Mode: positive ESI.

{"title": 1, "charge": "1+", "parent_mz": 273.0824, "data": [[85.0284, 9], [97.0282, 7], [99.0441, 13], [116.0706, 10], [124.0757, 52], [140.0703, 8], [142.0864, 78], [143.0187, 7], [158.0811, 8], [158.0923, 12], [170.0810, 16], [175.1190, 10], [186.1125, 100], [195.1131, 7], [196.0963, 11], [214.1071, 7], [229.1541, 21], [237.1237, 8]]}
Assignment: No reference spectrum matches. No confident formula. Small ions: 158.0923 C6H12N3O2+, 140.0703 C7H10NO2+, 116.0706 C5H10NO2+, 97.0282 C5H5O2+. RT = 0.4 min

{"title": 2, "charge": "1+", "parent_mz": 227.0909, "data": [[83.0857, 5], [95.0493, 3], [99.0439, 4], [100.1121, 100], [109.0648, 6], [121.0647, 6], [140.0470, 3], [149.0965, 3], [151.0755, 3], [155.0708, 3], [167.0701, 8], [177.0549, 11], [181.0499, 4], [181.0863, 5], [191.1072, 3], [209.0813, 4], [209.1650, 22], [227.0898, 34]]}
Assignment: Best ion formula, uncertain: C11H15O5+. A better scan would help confirm this. Much of the strong signal is not assigned to this ion. RT = 1.4 min

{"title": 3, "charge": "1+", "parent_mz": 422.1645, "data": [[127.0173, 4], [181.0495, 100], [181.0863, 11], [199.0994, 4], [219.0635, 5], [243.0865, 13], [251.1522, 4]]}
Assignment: Best ion formula, uncertain: C17H28NO11+. This ion alone may not settle the call. Confidence 0.57. RT = 2.1 min.
Annotated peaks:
181.0495 = C9H9O4+
181.0863 = C10H13O3+
243.0865 = C11H15O6+

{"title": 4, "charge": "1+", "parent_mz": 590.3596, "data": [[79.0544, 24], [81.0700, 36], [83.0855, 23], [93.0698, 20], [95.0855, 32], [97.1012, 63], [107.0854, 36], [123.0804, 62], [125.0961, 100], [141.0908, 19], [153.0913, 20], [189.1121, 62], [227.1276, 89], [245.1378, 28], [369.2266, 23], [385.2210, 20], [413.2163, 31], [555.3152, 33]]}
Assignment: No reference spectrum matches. No confident formula. Small ions: 153.0913 C9H13O2+, 141.0908 C8H13O2+, 107.0854 C8H11+, 97.1012 C7H13+, 95.0855 C7H11+, 93.0698 C7H9+, 83.0855 C6H11+, 81.0700 C6H9+, 79.0544 C6H7+. RT = 5.0 min

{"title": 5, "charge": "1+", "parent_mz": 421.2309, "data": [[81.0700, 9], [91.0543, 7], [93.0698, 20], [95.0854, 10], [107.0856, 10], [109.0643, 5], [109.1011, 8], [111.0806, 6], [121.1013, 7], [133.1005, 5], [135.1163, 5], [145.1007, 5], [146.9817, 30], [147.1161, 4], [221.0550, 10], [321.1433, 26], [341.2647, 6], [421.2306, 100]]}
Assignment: [M+Na]+ of C18H39O7P; a weak lead is Tri(butoxyethyl)phosphate, CCCCOCCOP(=O)(OCCOCCCC)OCCOCCCC or something close to it. A better scan would help confirm this. Confidence 0.57. RT = 6.1 min.
Candidates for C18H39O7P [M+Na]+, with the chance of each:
Tri(butoxyethyl)phosphate, CCCCOCCOP(=O)(OCCOCCCC)OCCOCCCC, p=0.42
tris[2-(2-methylpropoxy)ethyl] phosphate, CC(C)COCCOP(=O)(OCCOCC(C)C)OCCOCC(C)C, p=0.04
not listed, p=0.54
Annotated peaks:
81.0700 = C6H9+
91.0543 = C7H7+
93.0698 = C7H9+
95.0854 = C7H11+
107.0856 = C8H11+
109.0643 = C7H9O+
109.1011 = C8H13+
111.0806 = C7H11O+
133.1005 = C10H13+
135.1163 = C10H15+
145.1007 = C11H13+
146.9817 = C2H5NaO4P+
147.1161 = C11H15+
221.0550 = C6H15NaO5P+
321.1433 = C12H27NaO6P+
421.2306 = C18H39NaO7P+ (precursor)

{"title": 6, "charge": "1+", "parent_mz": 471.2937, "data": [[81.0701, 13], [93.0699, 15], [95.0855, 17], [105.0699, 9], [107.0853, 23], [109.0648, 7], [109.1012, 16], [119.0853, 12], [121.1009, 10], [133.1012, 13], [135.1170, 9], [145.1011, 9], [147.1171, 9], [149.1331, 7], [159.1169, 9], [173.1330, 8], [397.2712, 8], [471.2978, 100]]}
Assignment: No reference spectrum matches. Formula candidates: C25H43O8+, score 0.13. Small ions: 173.1330 C13H17+, 159.1169 C12H15+, 147.1171 C11H15+, 145.1011 C11H13+, 135.1170 C10H15+, 133.1012 C10H13+, 119.0853 C9H11+, 109.1012 C8H13+, 109.0648 C7H9O+, 107.0853 C8H11+, 105.0699 C8H9+, 95.0855 C7H11+, 93.0699 C7H9+, 81.0701 C6H9+. RT = 6.8 min

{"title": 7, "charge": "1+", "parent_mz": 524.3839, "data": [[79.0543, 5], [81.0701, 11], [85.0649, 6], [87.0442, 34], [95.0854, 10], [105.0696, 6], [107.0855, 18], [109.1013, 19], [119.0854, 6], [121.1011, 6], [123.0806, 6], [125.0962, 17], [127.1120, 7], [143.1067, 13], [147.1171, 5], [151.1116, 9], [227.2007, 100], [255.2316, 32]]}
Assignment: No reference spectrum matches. Formula candidates: C32H50N3O3+, score 0.12. Small ions: 151.1116 C10H15O+, 147.1171 C11H15+, 143.1067 C8H15O2+, 127.1120 C8H15O+, 119.0854 C9H11+, 109.1013 C8H13+, 107.0855 C8H11+, 105.0696 C8H9+, 95.0854 C7H11+, 87.0442 C4H7O2+, 85.0649 C5H9O+, 81.0701 C6H9+, 79.0543 C6H7+. RT = 6.9 min

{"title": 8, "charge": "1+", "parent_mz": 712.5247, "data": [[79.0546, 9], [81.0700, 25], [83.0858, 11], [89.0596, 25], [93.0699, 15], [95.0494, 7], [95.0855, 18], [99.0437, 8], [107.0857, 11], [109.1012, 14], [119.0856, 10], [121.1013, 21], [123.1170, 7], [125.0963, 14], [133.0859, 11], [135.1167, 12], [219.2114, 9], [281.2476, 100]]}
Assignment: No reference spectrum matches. No confident formula. Small ions: 135.1167 C10H15+, 133.0859 C6H13O3+, 123.1170 C9H15+, 119.0856 C9H11+, 109.1012 C8H13+, 107.0857 C8H11+, 99.0437 C5H7O2+, 95.0855 C7H11+, 95.0494 C6H7O+, 93.0699 C7H9+, 89.0596 C4H9O2+, 83.0858 C6H11+, 81.0700 C6H9+, 79.0546 C6H7+. RT = 7.1 min

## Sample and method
Source given for the study: Homo sapiens
MS platform: Q Exactive
Preparation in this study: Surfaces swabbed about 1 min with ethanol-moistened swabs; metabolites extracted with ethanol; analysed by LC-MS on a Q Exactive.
Material: surface swab
Extract: ethanol
Setting: house
Data set: Homechem LCMS data
Keywords: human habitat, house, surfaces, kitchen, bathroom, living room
